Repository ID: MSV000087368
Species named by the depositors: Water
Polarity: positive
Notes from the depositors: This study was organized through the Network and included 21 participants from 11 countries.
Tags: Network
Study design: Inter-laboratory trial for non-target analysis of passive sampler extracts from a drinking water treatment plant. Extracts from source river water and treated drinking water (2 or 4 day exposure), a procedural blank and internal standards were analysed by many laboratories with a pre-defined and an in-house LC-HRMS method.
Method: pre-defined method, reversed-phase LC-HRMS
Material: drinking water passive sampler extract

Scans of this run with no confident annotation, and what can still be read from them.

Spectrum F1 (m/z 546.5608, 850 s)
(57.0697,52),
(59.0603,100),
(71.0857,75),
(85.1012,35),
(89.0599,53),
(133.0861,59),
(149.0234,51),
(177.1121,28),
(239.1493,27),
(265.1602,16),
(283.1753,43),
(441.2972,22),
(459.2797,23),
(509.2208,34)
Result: By mass alone: 133.0861 C6H13O3+, 89.0599 C4H9O2+, 85.1012 C6H13+, 71.0857 C5H11+, 59.0603 C2H7N2+, 57.0697 C4H9+. Often a marker: 133.0861 (polyethylene glycol unit), 89.0599 (polyethylene glycol unit); isomers are possible.

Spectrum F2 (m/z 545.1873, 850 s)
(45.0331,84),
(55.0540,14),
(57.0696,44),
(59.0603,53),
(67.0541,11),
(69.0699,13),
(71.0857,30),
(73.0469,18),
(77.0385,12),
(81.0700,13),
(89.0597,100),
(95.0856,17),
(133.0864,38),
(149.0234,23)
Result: By mass alone: 133.0864 C6H13O3+, 95.0856 C7H11+, 89.0597 C4H9O2+, 81.0700 C6H9+, 77.0385 C6H5+, 71.0857 C5H11+, 69.0699 C5H9+, 67.0541 C5H7+, 59.0603 C2H7N2+, 57.0696 C4H9+, 55.0540 C4H7+, 45.0331 C2H5O+. Often a marker: 133.0864 (polyethylene glycol unit), 89.0597 (polyethylene glycol unit); isomers are possible.

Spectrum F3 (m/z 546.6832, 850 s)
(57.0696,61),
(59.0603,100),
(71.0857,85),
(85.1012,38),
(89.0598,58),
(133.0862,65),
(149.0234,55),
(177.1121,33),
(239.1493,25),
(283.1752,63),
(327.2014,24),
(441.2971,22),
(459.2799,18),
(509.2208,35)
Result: By mass alone: 133.0862 C6H13O3+, 89.0598 C4H9O2+, 85.1012 C6H13+, 71.0857 C5H11+, 59.0603 C2H7N2+, 57.0696 C4H9+. Often a marker: 133.0862 (polyethylene glycol unit), 89.0598 (polyethylene glycol unit); isomers are possible.

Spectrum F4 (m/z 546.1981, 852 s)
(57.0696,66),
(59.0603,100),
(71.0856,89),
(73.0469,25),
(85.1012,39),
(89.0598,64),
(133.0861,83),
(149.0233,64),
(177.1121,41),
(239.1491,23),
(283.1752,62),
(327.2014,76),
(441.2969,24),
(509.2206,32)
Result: By mass alone: 133.0861 C6H13O3+, 89.0598 C4H9O2+, 85.1012 C6H13+, 71.0856 C5H11+, 59.0603 C2H7N2+, 57.0696 C4H9+. Often a marker: 133.0861 (polyethylene glycol unit), 89.0598 (polyethylene glycol unit); isomers are possible.

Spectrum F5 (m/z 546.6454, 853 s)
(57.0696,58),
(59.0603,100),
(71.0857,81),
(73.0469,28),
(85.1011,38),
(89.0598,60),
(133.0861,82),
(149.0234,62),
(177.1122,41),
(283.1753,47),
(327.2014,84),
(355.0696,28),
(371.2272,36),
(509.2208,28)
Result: By mass alone: 133.0861 C6H13O3+, 89.0598 C4H9O2+, 85.1011 C6H13+, 71.0857 C5H11+, 59.0603 C2H7N2+, 57.0696 C4H9+. Often a marker: 133.0861 (polyethylene glycol unit), 89.0598 (polyethylene glycol unit); isomers are possible.

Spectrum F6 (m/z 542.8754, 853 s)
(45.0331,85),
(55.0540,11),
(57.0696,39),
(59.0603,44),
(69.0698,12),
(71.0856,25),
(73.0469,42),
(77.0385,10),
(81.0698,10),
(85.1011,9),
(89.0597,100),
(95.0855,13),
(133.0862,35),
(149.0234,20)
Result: By mass alone: 133.0862 C6H13O3+, 95.0855 C7H11+, 89.0597 C4H9O2+, 85.1011 C6H13+, 81.0698 C6H9+, 77.0385 C6H5+, 71.0856 C5H11+, 69.0698 C5H9+, 59.0603 C2H7N2+, 57.0696 C4H9+, 55.0540 C4H7+, 45.0331 C2H5O+. Often a marker: 133.0862 (polyethylene glycol unit), 89.0597 (polyethylene glycol unit); isomers are possible.

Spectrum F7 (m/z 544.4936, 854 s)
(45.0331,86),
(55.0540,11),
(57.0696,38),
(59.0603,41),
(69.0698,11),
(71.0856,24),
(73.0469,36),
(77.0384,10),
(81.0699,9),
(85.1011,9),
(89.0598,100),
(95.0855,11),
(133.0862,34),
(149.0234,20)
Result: By mass alone: 133.0862 C6H13O3+, 95.0855 C7H11+, 89.0598 C4H9O2+, 85.1011 C6H13+, 81.0699 C6H9+, 77.0384 C6H5+, 71.0856 C5H11+, 69.0698 C5H9+, 59.0603 C2H7N2+, 57.0696 C4H9+, 55.0540 C4H7+, 45.0331 C2H5O+. Often a marker: 133.0862 (polyethylene glycol unit), 89.0598 (polyethylene glycol unit); isomers are possible.

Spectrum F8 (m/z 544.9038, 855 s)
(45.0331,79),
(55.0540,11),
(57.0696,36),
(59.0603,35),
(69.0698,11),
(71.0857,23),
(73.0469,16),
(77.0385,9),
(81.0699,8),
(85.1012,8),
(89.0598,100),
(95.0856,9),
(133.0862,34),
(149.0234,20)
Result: By mass alone: 133.0862 C6H13O3+, 95.0856 C7H11+, 89.0598 C4H9O2+, 85.1012 C6H13+, 81.0699 C6H9+, 77.0385 C6H5+, 71.0857 C5H11+, 69.0698 C5H9+, 59.0603 C2H7N2+, 57.0696 C4H9+, 55.0540 C4H7+, 45.0331 C2H5O+. Often a marker: 133.0862 (polyethylene glycol unit), 89.0598 (polyethylene glycol unit); isomers are possible.

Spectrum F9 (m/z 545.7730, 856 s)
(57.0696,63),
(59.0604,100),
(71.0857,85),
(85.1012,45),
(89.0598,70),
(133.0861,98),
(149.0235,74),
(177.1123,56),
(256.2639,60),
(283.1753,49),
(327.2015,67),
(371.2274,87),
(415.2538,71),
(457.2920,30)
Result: By mass alone: 133.0861 C6H13O3+, 89.0598 C4H9O2+, 85.1012 C6H13+, 71.0857 C5H11+, 59.0604 C2H7N2+, 57.0696 C4H9+. Often a marker: 133.0861 (polyethylene glycol unit), 89.0598 (polyethylene glycol unit); isomers are possible.

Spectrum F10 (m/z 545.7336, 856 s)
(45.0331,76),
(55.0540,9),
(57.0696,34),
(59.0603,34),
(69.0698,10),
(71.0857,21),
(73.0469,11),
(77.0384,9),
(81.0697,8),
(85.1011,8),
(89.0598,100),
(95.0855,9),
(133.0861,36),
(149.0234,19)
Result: By mass alone: 133.0861 C6H13O3+, 95.0855 C7H11+, 89.0598 C4H9O2+, 85.1011 C6H13+, 81.0697 C6H9+, 77.0384 C6H5+, 71.0857 C5H11+, 69.0698 C5H9+, 59.0603 C2H7N2+, 57.0696 C4H9+, 55.0540 C4H7+, 45.0331 C2H5O+. Often a marker: 133.0861 (polyethylene glycol unit), 89.0598 (polyethylene glycol unit); isomers are possible.

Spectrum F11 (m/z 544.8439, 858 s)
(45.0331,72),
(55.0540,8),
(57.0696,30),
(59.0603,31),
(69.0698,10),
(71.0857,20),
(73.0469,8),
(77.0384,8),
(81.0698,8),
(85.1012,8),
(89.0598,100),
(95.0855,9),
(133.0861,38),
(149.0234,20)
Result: By mass alone: 133.0861 C6H13O3+, 95.0855 C7H11+, 89.0598 C4H9O2+, 85.1012 C6H13+, 81.0698 C6H9+, 77.0384 C6H5+, 71.0857 C5H11+, 69.0698 C5H9+, 59.0603 C2H7N2+, 57.0696 C4H9+, 55.0540 C4H7+, 45.0331 C2H5O+. Often a marker: 133.0861 (polyethylene glycol unit), 89.0598 (polyethylene glycol unit); isomers are possible.

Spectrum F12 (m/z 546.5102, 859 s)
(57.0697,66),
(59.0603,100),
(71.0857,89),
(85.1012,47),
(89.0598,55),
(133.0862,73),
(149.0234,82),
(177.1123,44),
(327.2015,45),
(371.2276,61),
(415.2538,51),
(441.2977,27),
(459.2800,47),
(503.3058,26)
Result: By mass alone: 133.0862 C6H13O3+, 89.0598 C4H9O2+, 85.1012 C6H13+, 71.0857 C5H11+, 59.0603 C2H7N2+, 57.0697 C4H9+. Often a marker: 133.0862 (polyethylene glycol unit), 89.0598 (polyethylene glycol unit); isomers are possible.

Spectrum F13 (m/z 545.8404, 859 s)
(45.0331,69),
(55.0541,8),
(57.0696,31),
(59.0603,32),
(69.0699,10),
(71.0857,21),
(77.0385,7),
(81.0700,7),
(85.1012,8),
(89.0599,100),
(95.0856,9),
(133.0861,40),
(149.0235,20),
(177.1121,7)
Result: By mass alone: 133.0861 C6H13O3+, 95.0856 C7H11+, 89.0599 C4H9O2+, 85.1012 C6H13+, 81.0700 C6H9+, 77.0385 C6H5+, 71.0857 C5H11+, 69.0699 C5H9+, 59.0603 C2H7N2+, 57.0696 C4H9+, 55.0541 C4H7+, 45.0331 C2H5O+. Often a marker: 133.0861 (polyethylene glycol unit), 89.0599 (polyethylene glycol unit); isomers are possible.

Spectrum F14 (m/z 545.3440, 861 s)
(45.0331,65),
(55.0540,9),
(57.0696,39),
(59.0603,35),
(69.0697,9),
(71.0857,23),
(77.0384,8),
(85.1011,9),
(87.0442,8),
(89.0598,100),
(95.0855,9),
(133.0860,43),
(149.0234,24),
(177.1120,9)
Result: By mass alone: 133.0860 C6H13O3+, 95.0855 C7H11+, 89.0598 C4H9O2+, 87.0442 C4H7O2+, 85.1011 C6H13+, 77.0384 C6H5+, 71.0857 C5H11+, 69.0697 C5H9+, 59.0603 C2H7N2+, 57.0696 C4H9+, 55.0540 C4H7+, 45.0331 C2H5O+. Often a marker: 133.0860 (polyethylene glycol unit), 89.0598 (polyethylene glycol unit); isomers are possible. Formula candidates: C30H50NaO7+ (90% of fragment height).

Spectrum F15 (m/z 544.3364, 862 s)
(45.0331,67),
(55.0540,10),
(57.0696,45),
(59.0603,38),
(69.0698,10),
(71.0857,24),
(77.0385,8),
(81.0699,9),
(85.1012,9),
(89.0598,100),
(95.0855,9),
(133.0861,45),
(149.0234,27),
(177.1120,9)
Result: Best ion formula, uncertain: C26H52NNaO7P+. This spectrum alone may not be enough to confirm it.
Peak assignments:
  45.0331 C2H5O+
  55.0540 C4H7+
  57.0696 C4H9+
  69.0698 C5H9+
  71.0857 C5H11+
  77.0385 C6H5+
  81.0699 C6H9+
  85.1012 C6H13+
  95.0855 C7H11+
  149.0234 C8H5O3+
